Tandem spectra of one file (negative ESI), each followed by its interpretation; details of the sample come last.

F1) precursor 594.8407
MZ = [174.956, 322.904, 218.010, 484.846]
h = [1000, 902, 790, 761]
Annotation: Reads as inorganic or metal-containing ion. RT = 5.8 min CE 25.

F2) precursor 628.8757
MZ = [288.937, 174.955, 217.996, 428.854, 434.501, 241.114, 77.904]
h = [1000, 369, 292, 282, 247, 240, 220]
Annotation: Reads as inorganic or metal-containing ion. The spectrum may be mixed. RT = 5.8 min CE 25.

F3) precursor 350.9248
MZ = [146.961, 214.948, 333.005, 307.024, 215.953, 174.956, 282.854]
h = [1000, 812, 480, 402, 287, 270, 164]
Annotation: Reads as inorganic or metal-containing ion. RT = 5.9 min CE 25.

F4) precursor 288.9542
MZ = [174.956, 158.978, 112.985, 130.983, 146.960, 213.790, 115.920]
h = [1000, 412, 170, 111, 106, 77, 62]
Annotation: Reads as inorganic or metal-containing ion. The spectrum may be mixed. RT = 6.0 min CE 25.

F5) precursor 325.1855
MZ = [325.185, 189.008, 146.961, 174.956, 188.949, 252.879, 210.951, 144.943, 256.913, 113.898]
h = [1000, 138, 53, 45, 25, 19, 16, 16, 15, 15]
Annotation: No annotation. RT = 6.2 min CE 25.

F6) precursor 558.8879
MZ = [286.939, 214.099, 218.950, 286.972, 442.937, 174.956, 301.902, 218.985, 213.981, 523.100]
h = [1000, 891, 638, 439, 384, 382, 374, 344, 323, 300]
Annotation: Reads as inorganic or metal-containing ion. RT = 6.2 min CE 25.

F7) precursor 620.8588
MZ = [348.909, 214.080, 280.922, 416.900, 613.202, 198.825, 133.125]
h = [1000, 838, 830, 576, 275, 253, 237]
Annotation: Reads as inorganic or metal-containing ion. RT = 6.7 min CE 25.

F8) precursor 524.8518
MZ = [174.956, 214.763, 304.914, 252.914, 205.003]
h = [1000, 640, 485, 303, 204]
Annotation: Reads as inorganic or metal-containing ion. RT = 6.7 min CE 25.

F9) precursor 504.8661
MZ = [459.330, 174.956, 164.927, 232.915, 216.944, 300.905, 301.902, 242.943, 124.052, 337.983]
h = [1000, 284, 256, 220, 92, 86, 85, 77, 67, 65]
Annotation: Reads as inorganic or metal-containing ion. The spectrum may be mixed. RT = 6.7 min CE 25.

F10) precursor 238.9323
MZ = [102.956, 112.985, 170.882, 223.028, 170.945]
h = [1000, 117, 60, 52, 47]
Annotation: Reads as inorganic or metal-containing ion. RT = 6.7 min CE 25.

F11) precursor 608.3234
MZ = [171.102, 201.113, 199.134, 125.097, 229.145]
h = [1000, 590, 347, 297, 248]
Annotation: No annotation. RT = 6.8 min CE 25.

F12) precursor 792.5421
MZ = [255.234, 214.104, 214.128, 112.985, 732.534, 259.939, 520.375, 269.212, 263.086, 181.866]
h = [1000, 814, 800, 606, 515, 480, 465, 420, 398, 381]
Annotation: Tentative composition C41H79NO11P-. Much of the strong signal is not assigned to this ion. RT = 7.0 min CE 25.

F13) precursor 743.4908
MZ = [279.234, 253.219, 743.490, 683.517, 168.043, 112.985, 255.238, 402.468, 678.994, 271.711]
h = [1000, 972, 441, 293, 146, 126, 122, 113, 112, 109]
ann = ["C18H31O2-", "C16H29O2-", "precursor", "", "C8H8O4-•", "", "", "", "", ""]
Annotation: Ion C40H72O10P-, likely [M-H]- of C40H73O10P; structure open. This scan alone may not settle the call. RT = 7.0 min CE 25.

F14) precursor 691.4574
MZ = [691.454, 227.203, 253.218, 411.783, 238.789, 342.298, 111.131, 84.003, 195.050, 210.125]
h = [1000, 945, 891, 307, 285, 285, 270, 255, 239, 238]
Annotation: Tentative composition C36H68O10P-. RT = 7.1 min CE 25.

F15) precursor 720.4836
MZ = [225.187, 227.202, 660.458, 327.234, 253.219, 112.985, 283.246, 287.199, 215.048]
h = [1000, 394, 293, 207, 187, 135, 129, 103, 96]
ann = ["C14H25O2-", "C14H27O2-", "", "C22H31O2-", "C16H29O2-", "", "", "", "C9H12O4P-"]
Annotation: Tentatively the lipid PC 28:1 (C36H70NO8P, [M+HCOO]-). RT = 7.2 min CE 25.

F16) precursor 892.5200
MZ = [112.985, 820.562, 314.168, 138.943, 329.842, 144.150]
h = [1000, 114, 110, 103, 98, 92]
ann = ["", "", "", "CO6P-", "", ""]
Annotation: Tentative composition C42H78F3NO13P-. This ion alone may not settle the call. RT = 7.5 min CE 25.

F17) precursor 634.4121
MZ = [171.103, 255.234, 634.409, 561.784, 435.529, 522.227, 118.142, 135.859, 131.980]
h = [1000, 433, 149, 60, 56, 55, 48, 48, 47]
ann = ["C9H15O3-", "C16H31O2-", "precursor", "", "", "", "", "", ""]
Annotation: Tentative composition C32H61NO9P-. This ion alone may not settle the call. RT = 7.5 min CE 25.

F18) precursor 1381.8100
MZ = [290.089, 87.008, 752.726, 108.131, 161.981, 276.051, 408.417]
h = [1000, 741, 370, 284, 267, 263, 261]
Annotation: Tentative composition C67H118N3O26-. What was isolated is the M+1 isotope of that ion. RT = 7.8 min CE 25.

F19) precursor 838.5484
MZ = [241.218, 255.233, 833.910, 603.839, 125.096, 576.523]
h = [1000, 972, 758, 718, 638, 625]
ann = ["C15H29O2-", "C16H31O2-", "", "", "", "C33H70NO6-"]
Annotation: Tentative composition C42H81NO13P-. This ion alone may not settle the call. RT = 7.9 min CE 25.

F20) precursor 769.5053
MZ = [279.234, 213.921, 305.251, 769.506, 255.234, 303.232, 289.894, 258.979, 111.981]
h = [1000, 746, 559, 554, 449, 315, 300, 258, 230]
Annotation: Tentative composition C42H74O10P-. RT = 7.9 min CE 25.

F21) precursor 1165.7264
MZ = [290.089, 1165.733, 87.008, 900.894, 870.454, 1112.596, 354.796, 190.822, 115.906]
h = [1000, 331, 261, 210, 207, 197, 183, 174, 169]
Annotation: Tentative composition C58H105N2O21-. RT = 8.4 min CE 25.

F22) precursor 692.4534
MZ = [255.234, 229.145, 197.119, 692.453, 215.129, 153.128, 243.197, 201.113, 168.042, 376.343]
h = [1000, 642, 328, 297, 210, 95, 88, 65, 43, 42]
ann = ["C16H31O2-", "C12H21O4-", "C11H17O3-", "precursor", "C11H19O4-", "", "C14H27O3-", "C10H17O4-", "", "C21H46NO4-"]
Annotation: Tentative composition C35H67NO10P-. RT = 8.5 min CE 25.

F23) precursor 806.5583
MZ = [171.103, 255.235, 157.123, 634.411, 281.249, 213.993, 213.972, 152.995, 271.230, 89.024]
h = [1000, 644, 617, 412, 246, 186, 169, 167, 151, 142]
ann = ["C9H15O3-", "C16H31O2-", "", "C32H61NO9P- (C10H20O2 lost)", "C18H33O2-", "", "", "", "C19H29N-•", "C3H5O3-"]
Annotation: Tentative composition C42H81NO11P-. RT = 8.8 min CE 25.
Structure candidates for C42H82NO11P [M-H]-, most likely first: CCCCCCCCCCCCCCCC(=O)OCC(COP(=O)([O-])OCC[N+](C)(C)C)OC(=O)CCCCCCCC1OOC(CCCCCCCC)O1 0.13 | not listed 0.87

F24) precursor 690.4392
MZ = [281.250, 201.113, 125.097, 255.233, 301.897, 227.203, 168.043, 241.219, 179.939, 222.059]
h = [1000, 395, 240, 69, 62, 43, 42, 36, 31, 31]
ann = ["C18H33O2-", "C10H17O4-", "", "C16H31O2-", "", "C14H27O2-", "C4H11NO4P-", "", "", ""]
Annotation: Ion C35H65NO10P-, likely [M-H]- of C35H66NO10P; structure open. Likely class: Glycerophospholipids. RT = 8.8 min CE 25.

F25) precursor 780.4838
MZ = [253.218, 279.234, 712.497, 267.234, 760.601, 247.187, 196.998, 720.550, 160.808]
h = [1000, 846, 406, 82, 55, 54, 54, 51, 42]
ann = ["C16H29O2-", "C18H31O2-", "", "C17H31O2-", "", "", "", "", ""]
Annotation: Tentatively the lipid PS 34:2 (C40H74NO10P, [M+Na-2H]-). This ion alone may not settle the call. RT = 8.9 min CE 25.

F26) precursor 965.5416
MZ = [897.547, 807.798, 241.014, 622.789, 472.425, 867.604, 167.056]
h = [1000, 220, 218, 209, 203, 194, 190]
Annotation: Tentative composition C49H83NaO15P-. This ion alone may not settle the call. RT = 8.9 min CE 25.

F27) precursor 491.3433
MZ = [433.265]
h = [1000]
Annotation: Ranked ion formulas (unconfirmed): C26H51O6S-, score 0.27. RT = 9.0 min CE 25.

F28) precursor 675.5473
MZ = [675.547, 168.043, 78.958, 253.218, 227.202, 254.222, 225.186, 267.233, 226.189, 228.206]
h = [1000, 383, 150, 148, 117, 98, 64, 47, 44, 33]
ann = ["precursor", "C4H11NO4P-", "O3P-", "C16H29O2-", "C14H27O2-", "", "", "C17H31O2-", "", ""]
Annotation: Tentatively the lipid SM 32:0;O2 (C37H77N2O6P, [M-H]-). RT = 9.0 min CE 25.

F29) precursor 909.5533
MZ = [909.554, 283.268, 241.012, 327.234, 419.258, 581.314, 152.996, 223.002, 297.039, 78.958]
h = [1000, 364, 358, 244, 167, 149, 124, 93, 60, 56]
ann = ["precursor", "", "C6H10O8P-", "C22H31O2-", "C21H40O6P-", "", "C3H6O5P-", "C6H8O7P-", "C9H14O9P-", ""]
Annotation: The ion is C49H82O13P-. RT = 9.1 min CE 25.

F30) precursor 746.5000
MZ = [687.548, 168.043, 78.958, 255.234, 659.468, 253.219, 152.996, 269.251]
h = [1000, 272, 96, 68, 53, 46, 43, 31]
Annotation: Tentative composition C39H73NO10P-. Much of the strong signal is not assigned to this ion. RT = 9.1 min CE 25.

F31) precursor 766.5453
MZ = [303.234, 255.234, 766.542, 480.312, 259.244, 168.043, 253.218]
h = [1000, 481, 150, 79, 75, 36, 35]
ann = ["C20H31O2-", "C16H31O2-", "precursor", "C23H47NO7P-", "C19H31-", "", ""]
Annotation: Tentatively CCC=CCC=CCC=CCC=CCCCCCCC(=O)OCC(COP(=O)(O)OCCN(C)C)OC(=O)CCCCCCCCCCCCCCC or a related isomer (C43H78NO8P, [M-H]-). RT = 9.4 min CE 25.
Structure candidates for C43H78NO8P [M-H]-, most likely first: CCCCCC=CCC=CCC=CCC=CCCCC(=O)OC(COC(=O)CCCCCCCCCCCCCCC)COP(=O)(O)OCCN(C)C 0.17 | CCC=CCC=CCC=CCC=CCCCCCCC(=O)OCC(COP(=O)(O)OCCN(C)C)OC(=O)CCCCCCCCCCCCCCC 0.06 | not listed 0.77

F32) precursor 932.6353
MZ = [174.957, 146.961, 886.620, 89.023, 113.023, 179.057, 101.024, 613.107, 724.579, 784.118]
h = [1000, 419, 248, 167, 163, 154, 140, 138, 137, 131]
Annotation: Tentative composition C49H90NO15-. Much of the strong signal is not assigned to this ion. RT = 9.4 min CE 25.

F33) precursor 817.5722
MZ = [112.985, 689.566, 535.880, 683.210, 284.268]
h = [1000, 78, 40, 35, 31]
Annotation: Tentative composition C41H83N2NaO10P-. This ion alone may not settle the call. RT = 9.7 min CE 25.

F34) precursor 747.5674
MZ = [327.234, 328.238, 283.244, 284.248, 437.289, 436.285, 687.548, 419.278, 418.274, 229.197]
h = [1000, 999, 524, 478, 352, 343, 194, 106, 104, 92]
ann = ["C22H31O2-", "", "C21H31-", "", "", "C21H43NO6P-", "C38H76N2O6P- (C2H4O2 lost)", "", "C21H41NO5P-", "C17H25-"]
Annotation: Tentative composition C40H80N2O8P-. This scan alone may not settle the call. The spectrum may be mixed. RT = 9.9 min CE 25.

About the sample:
Organism: Homo sapiens
MS platform: ABI Sciex 6600 TripleTOF
Preparation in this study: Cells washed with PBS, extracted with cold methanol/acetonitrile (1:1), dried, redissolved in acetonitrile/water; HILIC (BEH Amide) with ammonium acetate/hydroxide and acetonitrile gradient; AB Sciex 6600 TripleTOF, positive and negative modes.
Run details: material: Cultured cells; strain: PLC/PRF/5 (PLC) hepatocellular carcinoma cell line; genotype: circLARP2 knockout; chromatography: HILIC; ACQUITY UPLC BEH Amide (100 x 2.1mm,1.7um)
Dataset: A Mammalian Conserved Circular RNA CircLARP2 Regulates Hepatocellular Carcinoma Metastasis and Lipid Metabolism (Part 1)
